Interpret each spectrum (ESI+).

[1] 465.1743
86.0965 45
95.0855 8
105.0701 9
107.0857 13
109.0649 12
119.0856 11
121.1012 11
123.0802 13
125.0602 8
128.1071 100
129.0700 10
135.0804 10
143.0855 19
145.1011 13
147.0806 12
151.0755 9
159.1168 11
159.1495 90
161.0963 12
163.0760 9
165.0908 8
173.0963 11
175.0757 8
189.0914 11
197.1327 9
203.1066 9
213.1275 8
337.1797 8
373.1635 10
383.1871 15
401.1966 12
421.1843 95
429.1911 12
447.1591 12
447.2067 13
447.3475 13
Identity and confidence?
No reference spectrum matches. Formula: undetermined. By mass alone: 159.1495 C8H19N2O+, 159.1168 C12H15+, 143.0855 C11H11+, 135.0804 C9H11O+, 129.0700 C10H9+, 128.1071 C7H14NO+, 125.0602 C7H9O2+, 123.0802 C8H11O+, 121.1012 C9H13+, 119.0856 C9H11+, 109.0649 C7H9O+, 107.0857 C8H11+, 105.0701 C8H9+, 95.0855 C7H11+, 86.0965 C5H12N+. Commonly read as 86.0965 (leucine or isoleucine immonium), though other structures fit. Elutes at 6.3 min.

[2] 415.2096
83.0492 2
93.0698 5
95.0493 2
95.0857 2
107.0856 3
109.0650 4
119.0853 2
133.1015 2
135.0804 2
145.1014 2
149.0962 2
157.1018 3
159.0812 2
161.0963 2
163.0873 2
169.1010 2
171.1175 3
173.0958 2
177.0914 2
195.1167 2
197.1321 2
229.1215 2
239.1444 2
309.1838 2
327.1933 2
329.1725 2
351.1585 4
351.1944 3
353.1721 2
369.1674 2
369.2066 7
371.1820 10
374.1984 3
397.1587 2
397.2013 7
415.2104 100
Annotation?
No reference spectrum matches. Formula: undetermined. By mass alone: 171.1175 C13H15+, 169.1010 C13H13+, 149.0962 C10H13O+, 135.0804 C9H11O+, 133.1015 C10H13+, 119.0853 C9H11+, 109.0650 C7H9O+, 107.0856 C8H11+, 95.0857 C7H11+, 95.0493 C6H7O+, 93.0698 C7H9+, 83.0492 C5H7O+. Elutes at 7.3 min.

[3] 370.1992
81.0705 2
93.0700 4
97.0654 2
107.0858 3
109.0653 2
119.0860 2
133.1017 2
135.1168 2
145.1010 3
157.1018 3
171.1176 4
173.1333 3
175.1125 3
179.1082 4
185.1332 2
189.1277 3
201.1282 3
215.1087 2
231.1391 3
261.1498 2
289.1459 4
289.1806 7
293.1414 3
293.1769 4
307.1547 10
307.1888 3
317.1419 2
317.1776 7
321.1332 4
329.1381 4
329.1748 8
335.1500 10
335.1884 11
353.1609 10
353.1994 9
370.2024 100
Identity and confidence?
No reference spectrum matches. Formula: undetermined. By mass alone: 173.1333 C13H17+, 171.1176 C13H15+, 135.1168 C10H15+, 133.1017 C10H13+, 119.0860 C9H11+, 109.0653 C7H9O+, 107.0858 C8H11+, 97.0654 C6H9O+, 93.0700 C7H9+, 81.0705 C6H9+. Elutes at 7.2 min.

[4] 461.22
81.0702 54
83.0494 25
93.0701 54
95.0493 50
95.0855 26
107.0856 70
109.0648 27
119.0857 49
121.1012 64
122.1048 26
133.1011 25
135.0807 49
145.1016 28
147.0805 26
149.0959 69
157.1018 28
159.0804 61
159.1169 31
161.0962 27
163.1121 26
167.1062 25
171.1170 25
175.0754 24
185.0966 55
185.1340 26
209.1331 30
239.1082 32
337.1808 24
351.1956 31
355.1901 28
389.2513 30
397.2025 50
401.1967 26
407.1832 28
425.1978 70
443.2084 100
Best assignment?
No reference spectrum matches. Formula: undetermined. By mass alone: 171.1170 C13H15+, 163.1121 C11H15O+, 159.1169 C12H15+, 149.0959 C10H13O+, 135.0807 C9H11O+, 133.1011 C10H13+, 121.1012 C9H13+, 119.0857 C9H11+, 109.0648 C7H9O+, 107.0856 C8H11+, 95.0855 C7H11+, 95.0493 C6H7O+, 93.0701 C7H9+, 83.0494 C5H7O+, 81.0702 C6H9+. Elutes at 7.1 min.

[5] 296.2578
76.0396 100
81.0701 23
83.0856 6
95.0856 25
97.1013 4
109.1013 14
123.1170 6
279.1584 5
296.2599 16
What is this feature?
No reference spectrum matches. Formula: undetermined. By mass alone: 123.1170 C9H15+, 109.1013 C8H13+, 95.0856 C7H11+, 83.0856 C6H11+, 81.0701 C6H9+, 76.0396 C2H6NO2+. Elutes at 7.4 min.

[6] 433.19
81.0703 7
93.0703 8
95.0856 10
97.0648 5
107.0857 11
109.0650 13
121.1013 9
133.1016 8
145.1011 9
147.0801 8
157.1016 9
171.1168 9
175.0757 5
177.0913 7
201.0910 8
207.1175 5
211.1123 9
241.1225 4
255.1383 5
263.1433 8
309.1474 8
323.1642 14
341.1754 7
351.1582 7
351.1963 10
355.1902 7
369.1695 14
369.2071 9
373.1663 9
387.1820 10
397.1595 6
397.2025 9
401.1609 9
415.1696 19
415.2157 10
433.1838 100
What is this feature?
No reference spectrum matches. Formula: undetermined. By mass alone: 171.1168 C13H15+, 133.1016 C10H13+, 121.1013 C9H13+, 109.0650 C7H9O+, 107.0857 C8H11+, 97.0648 C6H9O+, 95.0856 C7H11+, 93.0703 C7H9+, 81.0703 C6H9+. Elutes at 6.8 min.

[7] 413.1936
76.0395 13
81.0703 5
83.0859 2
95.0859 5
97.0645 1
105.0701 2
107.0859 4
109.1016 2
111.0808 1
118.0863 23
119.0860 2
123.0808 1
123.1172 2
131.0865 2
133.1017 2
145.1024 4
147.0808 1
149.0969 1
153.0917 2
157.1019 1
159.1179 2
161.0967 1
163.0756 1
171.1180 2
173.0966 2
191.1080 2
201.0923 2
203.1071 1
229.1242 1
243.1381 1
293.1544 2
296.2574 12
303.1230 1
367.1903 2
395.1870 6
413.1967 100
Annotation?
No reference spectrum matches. Formula: undetermined. By mass alone: 153.0917 C9H13O2+, 133.1017 C10H13+, 123.1172 C9H15+, 123.0808 C8H11O+, 119.0860 C9H11+, 118.0863 C5H12NO2+, 111.0808 C7H11O+, 109.1016 C8H13+, 107.0859 C8H11+, 105.0701 C8H9+, 95.0859 C7H11+, 83.0859 C6H11+, 81.0703 C6H9+, 76.0395 C2H6NO2+. Elutes at 7.4 min.

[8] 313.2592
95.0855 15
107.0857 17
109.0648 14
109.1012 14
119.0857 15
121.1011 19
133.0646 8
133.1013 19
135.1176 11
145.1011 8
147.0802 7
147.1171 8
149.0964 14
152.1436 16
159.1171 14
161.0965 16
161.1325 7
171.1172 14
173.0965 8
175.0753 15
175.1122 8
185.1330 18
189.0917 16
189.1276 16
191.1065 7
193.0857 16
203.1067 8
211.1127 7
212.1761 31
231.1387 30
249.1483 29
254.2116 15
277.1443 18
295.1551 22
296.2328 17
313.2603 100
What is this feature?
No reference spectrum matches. Formula: undetermined. By mass alone: 152.1436 C10H18N+, 109.1012 C8H13+, 109.0648 C7H9O+, 107.0857 C8H11+, 95.0855 C7H11+. Elutes at 6.2 min.

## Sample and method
Source given for the study: environmental samples
MS platform: Q Exactive
Study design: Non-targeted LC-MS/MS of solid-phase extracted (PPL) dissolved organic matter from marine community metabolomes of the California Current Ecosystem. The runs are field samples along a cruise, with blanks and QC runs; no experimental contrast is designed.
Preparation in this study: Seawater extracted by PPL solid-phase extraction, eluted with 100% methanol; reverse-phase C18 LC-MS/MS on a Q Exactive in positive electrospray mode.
Sample: material: seawater dissolved organic matter; method: C18 reverse phase, positive ESI, Q Exactive; extract: PPL solid-phase extraction, methanol elution
Study: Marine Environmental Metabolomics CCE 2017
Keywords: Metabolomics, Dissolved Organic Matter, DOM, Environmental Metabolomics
